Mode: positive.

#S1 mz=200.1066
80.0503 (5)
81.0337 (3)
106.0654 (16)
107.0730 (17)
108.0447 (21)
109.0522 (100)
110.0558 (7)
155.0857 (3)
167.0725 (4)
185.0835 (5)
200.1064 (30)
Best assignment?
Tentatively 3-(4-methylanilino)phenol, Cc1ccc(Nc2cccc(O)c2)cc1 or a related isomer (C13H13NO, [M+H]+). Class: Benzene and substituted derivatives. RT 307 s.
Peaks:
  m/z 80.0503 C5H6N+ (C8H8O lost)
  m/z 106.0654 C7H8N+ (C6H6O lost)
  m/z 108.0447 C6H6NO+ (C7H8 lost)
  m/z 200.1064 precursor

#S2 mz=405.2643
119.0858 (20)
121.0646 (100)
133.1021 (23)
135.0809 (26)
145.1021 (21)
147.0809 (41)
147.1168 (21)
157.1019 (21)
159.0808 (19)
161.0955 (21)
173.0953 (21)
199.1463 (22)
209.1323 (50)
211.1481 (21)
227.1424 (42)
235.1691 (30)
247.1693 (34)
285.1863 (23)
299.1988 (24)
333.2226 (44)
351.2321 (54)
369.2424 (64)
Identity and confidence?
C24H37O5+; most likely C24H36O5 as [M+H]+. No structure assigned. Class: Steroids and steroid derivatives. A better scan would help confirm this. RT 302 s.
Peaks:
  m/z 119.0858 C9H11+
  m/z 121.0646 C8H9O+
  m/z 133.1021 C10H13+
  m/z 135.0809 C9H11O+
  m/z 145.1021 C11H13+
  m/z 147.0809 C10H11O+
  m/z 147.1168 C11H15+
  m/z 157.1019 C12H13+
  m/z 159.0808 C11H11O+
  m/z 161.0955 C11H13O+
  m/z 173.0953 C12H13O+
  m/z 199.1463 C15H19+
  m/z 209.1323 C16H17+ (C8H20O5 lost)
  m/z 211.1481 C16H19+ (C8H18O5 lost)
  m/z 227.1424 C16H19O+ (C8H18O4 lost)
  m/z 235.1691 C15H23O2+ (C9H14O3 lost)
  m/z 247.1693 C16H23O2+ (C8H14O3 lost)
  m/z 285.1863 C19H25O2+ (C5H12O3 lost)
  m/z 299.1988 C20H27O2+ (C4H10O3 lost)
  m/z 333.2226 C24H29O+ (H8O4 lost)
  m/z 351.2321 C24H31O2+ (3 H2O lost)
  m/z 369.2424 C24H33O3+ (2 H2O lost)

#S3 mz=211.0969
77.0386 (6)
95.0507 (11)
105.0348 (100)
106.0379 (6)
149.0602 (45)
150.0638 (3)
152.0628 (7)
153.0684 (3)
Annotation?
[M+H]+ of C11H14O4, probably 2-(2-Hydroxyethoxy)ethyl benzoate, O=C(OCCOCCO)c1ccccc1. Class: Benzene and substituted derivatives. RT 292 s.
Chance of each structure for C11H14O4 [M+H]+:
  2-(2-Hydroxyethoxy)ethyl benzoate, O=C(OCCOCCO)c1ccccc1, p=74%
  not listed, p=26%
Peaks:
  m/z 77.0386 C6H5+ phenyl
  m/z 95.0507 C6H7O+ (C5H8O3 lost)
  m/z 105.0348 C7H5O+ benzoyl
  m/z 149.0602 C9H9O2+ (C2H6O2 lost)

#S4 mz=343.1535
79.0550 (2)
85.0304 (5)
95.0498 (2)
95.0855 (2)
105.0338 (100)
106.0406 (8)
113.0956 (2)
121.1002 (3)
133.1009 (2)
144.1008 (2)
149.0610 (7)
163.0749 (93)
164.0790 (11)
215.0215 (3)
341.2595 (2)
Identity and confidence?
Tentatively Di(propylene glycol) dibenzoate, CC(COCC(C)OC(=O)c1ccccc1)OC(=O)c1ccccc1 (C20H22O5, [M+H]+). Class: Benzene and substituted derivatives. RT 306 s.
Chance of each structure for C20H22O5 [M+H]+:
  Di(propylene glycol) dibenzoate, CC(COCC(C)OC(=O)c1ccccc1)OC(=O)c1ccccc1, p=59%
  2-(2-benzoyloxypropoxy)propyl benzoate, CC(COC(=O)c1ccccc1)OCC(C)OC(=O)c1ccccc1, p=11%
  3-(3-benzoyloxypropoxy)propyl benzoate, O=C(OCCCOCCCOC(=O)c1ccccc1)c1ccccc1, p=10%
  2-(1-benzoyloxypropan-2-yloxy)propyl benzoate, CC(COC(=O)c1ccccc1)OC(C)COC(=O)c1ccccc1, p=9%
  not listed, p=11%
Peaks:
  m/z 85.0304 C4H5O2+
  m/z 105.0338 C7H5O+
  m/z 149.0610 C9H9O2+ (C11H14O3 lost)
  m/z 163.0749 C10H11O2+ (C10H12O3 lost)

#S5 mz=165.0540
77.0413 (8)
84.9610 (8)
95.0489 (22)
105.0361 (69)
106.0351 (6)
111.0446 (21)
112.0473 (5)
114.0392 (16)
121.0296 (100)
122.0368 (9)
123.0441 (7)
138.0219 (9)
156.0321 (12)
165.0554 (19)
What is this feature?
Ion formula probably C9H9O3+. A better scan would help confirm this. RT 315 s.
Peaks:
  m/z 95.0489 C6H7O+ (C3H2O2 lost)
  m/z 111.0446 C6H7O2+ (C3H2O lost)
  m/z 121.0296 C7H5O2+ (C2H4O lost)
  m/z 123.0441 C7H7O2+ (C2H2O lost)
  m/z 165.0554 precursor

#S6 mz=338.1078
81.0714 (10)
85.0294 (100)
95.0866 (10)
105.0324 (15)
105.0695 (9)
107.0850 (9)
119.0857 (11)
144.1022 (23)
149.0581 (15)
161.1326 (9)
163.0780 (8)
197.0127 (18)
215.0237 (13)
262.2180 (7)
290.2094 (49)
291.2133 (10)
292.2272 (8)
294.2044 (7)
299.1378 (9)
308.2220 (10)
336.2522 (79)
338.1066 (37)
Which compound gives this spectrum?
Ion formula probably C18H18NaO5+. What was isolated is the M+1 isotope of that ion. RT 307 s.

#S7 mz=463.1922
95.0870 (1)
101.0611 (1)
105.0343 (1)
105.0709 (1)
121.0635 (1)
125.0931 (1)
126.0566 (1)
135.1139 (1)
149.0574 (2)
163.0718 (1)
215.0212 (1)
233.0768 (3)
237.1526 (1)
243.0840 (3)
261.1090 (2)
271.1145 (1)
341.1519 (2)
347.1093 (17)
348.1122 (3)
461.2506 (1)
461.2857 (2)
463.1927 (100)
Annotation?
C22H32NaO9+; most likely C22H32O9 as [M+Na]+. No structure assigned. RT 323 s.
Peaks:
  m/z 95.0870 C7H11+
  m/z 105.0343 C7H5O+
  m/z 125.0931 C6H14NaO+
  m/z 149.0574 C7H10NaO2+
  m/z 233.0768 C11H14NaO4+
  m/z 243.0840 C9H16NaO6+
  m/z 261.1090 C13H18NaO4+
  m/z 271.1145 C11H20NaO6+ (C11H12O3 lost)
  m/z 347.1093 C16H20NaO7+ (C6H12O2 lost)
  m/z 463.1927 precursor

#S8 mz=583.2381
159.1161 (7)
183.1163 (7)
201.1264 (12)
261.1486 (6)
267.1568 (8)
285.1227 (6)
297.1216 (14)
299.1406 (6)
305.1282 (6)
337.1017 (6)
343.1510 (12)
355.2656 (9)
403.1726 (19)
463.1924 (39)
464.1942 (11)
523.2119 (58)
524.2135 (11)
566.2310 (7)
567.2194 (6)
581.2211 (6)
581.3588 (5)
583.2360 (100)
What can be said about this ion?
Ion formula probably C26H40NaO13+. A better scan would help confirm this. RT 314 s.
Peaks:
  m/z 297.1216 C11H21O9+
  m/z 337.1017 C9H21O13+
  m/z 343.1510 C18H24NaO5+
  m/z 403.1726 C20H28NaO7+ (C6H12O6 lost)
  m/z 523.2119 C24H36NaO11+ (C2H4O2 lost)
  m/z 583.2360 precursor

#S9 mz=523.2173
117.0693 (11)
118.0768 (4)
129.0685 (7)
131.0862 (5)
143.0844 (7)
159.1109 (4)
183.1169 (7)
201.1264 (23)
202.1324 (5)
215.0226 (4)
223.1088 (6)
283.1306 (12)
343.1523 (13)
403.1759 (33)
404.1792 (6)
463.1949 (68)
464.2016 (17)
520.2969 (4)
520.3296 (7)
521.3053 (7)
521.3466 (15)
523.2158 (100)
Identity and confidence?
Ion formula probably C24H36NaO11+. A better scan would help confirm this. RT 302 s.
Peaks:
  m/z 131.0862 C10H11+
  m/z 223.1088 C14H16NaO+
  m/z 343.1523 C18H24NaO5+ (C6H12O6 lost)
  m/z 463.1949 C22H32NaO9+ (C2H4O2 lost)
  m/z 523.2158 precursor

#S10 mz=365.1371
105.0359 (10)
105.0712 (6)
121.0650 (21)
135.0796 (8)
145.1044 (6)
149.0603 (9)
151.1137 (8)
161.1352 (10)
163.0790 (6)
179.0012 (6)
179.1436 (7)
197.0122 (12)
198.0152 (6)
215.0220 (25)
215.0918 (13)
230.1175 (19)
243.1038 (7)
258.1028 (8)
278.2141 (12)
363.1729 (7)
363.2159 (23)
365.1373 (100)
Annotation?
Ion formula probably C20H22NaO5+. A better scan would help confirm this. RT 294 s.

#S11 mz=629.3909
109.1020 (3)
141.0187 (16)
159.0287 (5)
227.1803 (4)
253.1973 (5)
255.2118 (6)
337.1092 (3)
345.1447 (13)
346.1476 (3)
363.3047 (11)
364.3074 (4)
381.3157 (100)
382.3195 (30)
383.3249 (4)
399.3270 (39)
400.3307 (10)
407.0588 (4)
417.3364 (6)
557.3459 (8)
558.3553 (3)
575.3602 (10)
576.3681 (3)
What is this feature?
C33H57O11+; most likely C33H56O11 as [M+H]+. No structure assigned. Much of the strong signal is not assigned to this ion. RT 300 s.

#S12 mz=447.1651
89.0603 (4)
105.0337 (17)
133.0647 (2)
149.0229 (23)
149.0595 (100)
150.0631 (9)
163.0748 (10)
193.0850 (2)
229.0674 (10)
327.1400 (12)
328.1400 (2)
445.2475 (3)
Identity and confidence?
Ion formula probably C23H27O9+. RT 310 s.
Chance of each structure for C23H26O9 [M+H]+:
  O=C(OCCOCCOCCOCCOC(=O)c1ccccc1C(=O)O)c1ccccc1 (in silico), p=15%
  not listed, p=85%
Peaks:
  m/z 105.0337 C7H5O+
  m/z 149.0229 C8H5O3+
  m/z 149.0595 C9H9O2+
  m/z 163.0748 C10H11O2+
  m/z 229.0674 C17H9O+

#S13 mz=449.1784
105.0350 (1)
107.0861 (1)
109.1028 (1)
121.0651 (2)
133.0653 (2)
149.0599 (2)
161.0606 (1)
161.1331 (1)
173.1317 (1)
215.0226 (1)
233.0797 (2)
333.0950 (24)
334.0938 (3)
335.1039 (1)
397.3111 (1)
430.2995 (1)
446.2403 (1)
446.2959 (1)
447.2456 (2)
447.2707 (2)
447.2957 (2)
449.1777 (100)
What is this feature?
Ion formula probably C21H30NaO9+. A better scan would help confirm this. RT 305 s.
Peaks:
  m/z 105.0350 C7H5O+
  m/z 107.0861 C8H11+
  m/z 109.1028 C8H13+
  m/z 121.0651 C8H9O+
  m/z 133.0653 C9H9O+
  m/z 149.0599 C9H9O2+
  m/z 161.0606 C10H9O2+
  m/z 161.1331 C12H17+
  m/z 333.0950 C15H18NaO7+ (C6H12O2 lost)
  m/z 449.1777 precursor

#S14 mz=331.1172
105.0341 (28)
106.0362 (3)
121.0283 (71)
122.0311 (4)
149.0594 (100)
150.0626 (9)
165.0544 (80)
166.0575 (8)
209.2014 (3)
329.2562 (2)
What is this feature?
C18H19O6+; most likely C18H18O6 as [M+H]+. No structure assigned. A better scan would help confirm this. RT 310 s.
Chance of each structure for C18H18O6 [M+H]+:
  O=C(OCCOCCOC(=O)c1ccc(O)cc1)c1ccccc1 (in silico), p=14%
  O=C(OCCOCCOC(=O)c1ccccc1O)c1ccccc1 (in silico), p=5%
  not listed, p=81%
Peaks:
  m/z 105.0341 C7H5O+
  m/z 121.0283 C7H5O2+
  m/z 149.0594 C9H9O2+ (C9H10O4 lost)
  m/z 165.0544 C9H9O3+ (C9H10O3 lost)

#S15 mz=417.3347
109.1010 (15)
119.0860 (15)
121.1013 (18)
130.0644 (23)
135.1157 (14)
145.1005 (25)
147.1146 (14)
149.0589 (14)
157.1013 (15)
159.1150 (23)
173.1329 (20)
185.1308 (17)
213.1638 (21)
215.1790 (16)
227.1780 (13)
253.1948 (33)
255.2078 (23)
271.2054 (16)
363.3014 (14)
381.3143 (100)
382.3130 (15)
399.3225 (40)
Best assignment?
Tentatively 5beta-Bufol, CC(CCCC(C)(O)CO)C1CCC2C3C(O)CC4CC(O)CCC4(C)C3CC(O)C12C or a related isomer (C27H48O5, [M+H-2H2O]+). Class: Steroids and steroid derivatives. RT 323 s.
Peaks:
  m/z 109.1010 C8H13+
  m/z 119.0860 C9H11+
  m/z 121.1013 C9H13+
  m/z 135.1157 C10H15+
  m/z 145.1005 C11H13+
  m/z 149.0589 C9H9O2+
  m/z 157.1013 C12H13+
  m/z 173.1329 C13H17+
  m/z 213.1638 C16H21+
  m/z 215.1790 C16H23+
  m/z 227.1780 C17H23+ (C10H22O3 lost)
  m/z 271.2054 C19H27O+ (C8H18O2 lost)
  m/z 363.3014 C27H39+ (3 H2O lost)
  m/z 381.3143 C27H41O+ (2 H2O lost)
  m/z 399.3225 C27H43O2+ (H2O lost)

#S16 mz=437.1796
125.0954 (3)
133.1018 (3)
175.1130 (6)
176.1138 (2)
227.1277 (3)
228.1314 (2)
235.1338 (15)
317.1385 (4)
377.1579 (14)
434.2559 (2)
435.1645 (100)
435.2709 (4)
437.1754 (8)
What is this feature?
C20H30NaO9+; most likely C20H30O9 as [M+Na]+. No structure assigned. RT 289 s.

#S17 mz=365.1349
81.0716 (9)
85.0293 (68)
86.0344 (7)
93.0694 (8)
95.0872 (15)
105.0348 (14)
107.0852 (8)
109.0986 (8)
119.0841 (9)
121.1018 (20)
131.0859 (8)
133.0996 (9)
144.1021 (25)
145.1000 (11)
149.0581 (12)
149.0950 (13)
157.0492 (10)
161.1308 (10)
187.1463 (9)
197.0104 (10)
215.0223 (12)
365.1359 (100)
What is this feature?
Tentatively Di(propylene glycol) dibenzoate, CC(COCC(C)OC(=O)c1ccccc1)OC(=O)c1ccccc1 or a related isomer (C20H22O5, [M+Na]+). A better scan would help confirm this. RT 320 s.
Chance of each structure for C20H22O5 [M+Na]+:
  Di(propylene glycol) dibenzoate, CC(COCC(C)OC(=O)c1ccccc1)OC(=O)c1ccccc1, p=10%
  3-(3-benzoyloxypropoxy)propyl benzoate, O=C(OCCCOCCCOC(=O)c1ccccc1)c1ccccc1, p=5%
  2-(2-benzoyloxypropoxy)propyl benzoate, CC(COC(=O)c1ccccc1)OCC(C)OC(=O)c1ccccc1, p=4%
  [2-(benzoyloxymethyl)-2-(hydroxymethyl)butyl] benzoate, CCC(CO)(COC(=O)c1ccccc1)COC(=O)c1ccccc1, p=3%
  not listed, p=78%
Peaks:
  m/z 81.0716 C6H9+
  m/z 85.0293 C4H5O2+
  m/z 95.0872 C7H11+
  m/z 105.0348 C7H5O+
  m/z 121.1018 C9H13+
  m/z 131.0859 C10H11+
  m/z 149.0581 C7H10NaO2+
  m/z 365.1359 precursor

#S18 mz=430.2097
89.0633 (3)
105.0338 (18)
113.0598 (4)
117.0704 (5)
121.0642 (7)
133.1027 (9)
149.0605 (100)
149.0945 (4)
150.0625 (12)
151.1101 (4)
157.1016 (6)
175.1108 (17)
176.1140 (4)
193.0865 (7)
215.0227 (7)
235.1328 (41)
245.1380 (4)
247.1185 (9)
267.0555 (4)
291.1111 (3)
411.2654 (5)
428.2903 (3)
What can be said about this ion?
C20H32NO9+; most likely C20H28O9 as [M+NH4]+. No structure assigned. Class: Benzene and substituted derivatives. RT 288 s.
Peaks:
  m/z 105.0338 C7H5O+
  m/z 117.0704 C9H9+
  m/z 121.0642 C8H9O+
  m/z 133.1027 C10H13+
  m/z 149.0605 C9H9O2+
  m/z 157.1016 C12H13+
  m/z 175.1108 C12H15O+
  m/z 193.0865 C11H13O3+
  m/z 235.1328 C14H19O3+ (C6H13NO6 lost)
  m/z 245.1380 C12H21O5+ (C8H11NO4 lost)
  m/z 247.1185 C11H19O6+ (C9H13NO3 lost)

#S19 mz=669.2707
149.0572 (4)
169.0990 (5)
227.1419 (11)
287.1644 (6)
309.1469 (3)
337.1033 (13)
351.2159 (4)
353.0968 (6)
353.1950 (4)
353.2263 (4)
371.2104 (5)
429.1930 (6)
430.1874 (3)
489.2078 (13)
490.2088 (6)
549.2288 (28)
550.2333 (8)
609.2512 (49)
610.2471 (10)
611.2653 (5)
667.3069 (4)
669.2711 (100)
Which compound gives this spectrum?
Ion formula probably C30H46NaO15+. A better scan would help confirm this. RT 324 s.
Peaks:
  m/z 149.0572 C7H10NaO2+
  m/z 371.2104 C19H31O7+
  m/z 489.2078 C24H34NaO9+ (C6H12O6 lost)
  m/z 609.2512 C28H42NaO13+ (C2H4O2 lost)
  m/z 669.2711 precursor

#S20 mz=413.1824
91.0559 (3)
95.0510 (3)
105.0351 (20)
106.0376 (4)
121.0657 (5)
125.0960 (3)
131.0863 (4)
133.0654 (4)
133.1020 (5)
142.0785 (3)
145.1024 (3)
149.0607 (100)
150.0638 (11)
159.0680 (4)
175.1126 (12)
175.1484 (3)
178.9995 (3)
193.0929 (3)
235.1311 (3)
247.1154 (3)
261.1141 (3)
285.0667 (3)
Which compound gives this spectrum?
C20H29O9+; most likely C20H28O9 as [M+H]+. No structure assigned. A better scan would help confirm this. RT 288 s.
Peaks:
  m/z 105.0351 C7H5O+
  m/z 121.0657 C8H9O+
  m/z 131.0863 C10H11+
  m/z 133.1020 C10H13+
  m/z 149.0607 C9H9O2+
  m/z 175.1126 C12H15O+

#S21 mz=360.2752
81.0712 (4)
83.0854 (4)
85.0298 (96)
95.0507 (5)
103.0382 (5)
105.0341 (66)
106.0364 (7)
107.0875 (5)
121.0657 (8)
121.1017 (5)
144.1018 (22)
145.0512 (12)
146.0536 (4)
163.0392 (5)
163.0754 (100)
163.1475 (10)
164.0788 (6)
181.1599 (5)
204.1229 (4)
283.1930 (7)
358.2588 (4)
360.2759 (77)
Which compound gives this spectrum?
C19H38NO5+; most likely C19H37NO5 as [M+H]+. No structure assigned. A better scan would help confirm this. RT 299 s.
Peaks:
  m/z 83.0854 C6H11+
  m/z 85.0298 C4H5O2+
  m/z 95.0507 C6H7O+
  m/z 103.0382 C4H7O3+
  m/z 105.0341 C7H5O+
  m/z 107.0875 C8H11+
  m/z 121.0657 C8H9O+
  m/z 121.1017 C9H13+
  m/z 144.1018 C7H14NO2+
  m/z 145.0512 C6H9O4+
  m/z 163.0754 C10H11O2+ (C9H27NO3 lost)
  m/z 163.1475 C12H19+ (C7H19NO5 lost)
  m/z 181.1599 C12H21O+ (C7H17NO4 lost)
  m/z 204.1229 C9H18NO4+ (C10H20O lost)
  m/z 283.1930 C16H27O4+ (C3H11NO lost)
  m/z 360.2759 precursor

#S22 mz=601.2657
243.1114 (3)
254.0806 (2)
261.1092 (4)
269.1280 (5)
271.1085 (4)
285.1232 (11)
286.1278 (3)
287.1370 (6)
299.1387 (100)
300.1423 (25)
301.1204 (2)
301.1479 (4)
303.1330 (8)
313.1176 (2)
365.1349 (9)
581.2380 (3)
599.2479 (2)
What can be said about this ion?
C33H37N4O7+; most likely C33H36N4O7 as [M+H]+. No structure assigned. Class: Tetrapyrroles and derivatives. RT 308 s.
Chance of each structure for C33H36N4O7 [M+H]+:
  C=CC1=C(C)C(=Cc2[nH]c(Cc3[nH]c(C=C4NC(=O)C(C)=C4C=C)c(C)c3CCC(=O)O)c(CCC(=O)O)c2C)[NH+]([O-])C1=O, p=10%
  C=CC1=C(C)C(=Cc2[nH]c(Cc3[nH]c(C=C4NC(=O)C(C)=C4C4CO4)c(C)c3CCC(=O)O)c(CCC(=O)O)c2C)NC1=O (in silico), p=7%
  C=CC1=C(C)C(=O)NC1=Cc1[nH]c(Cc2[nH]c(C=C3NC(=O)C(C4CO4)=C3C)c(C)c2CCC(=O)O)c(CCC(=O)O)c1C (in silico), p=3%
  not listed, p=80%
Peaks:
  m/z 365.1349 C17H21N2O7+

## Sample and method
Organism: Homo sapiens
Acquired on: maXis
Preparation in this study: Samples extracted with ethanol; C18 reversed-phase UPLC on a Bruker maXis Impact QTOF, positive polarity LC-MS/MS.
Clinical group: healthy late preterm infant
Method: C18 RP-UPLC maXis Impact positive mode
Material: feces
Accession: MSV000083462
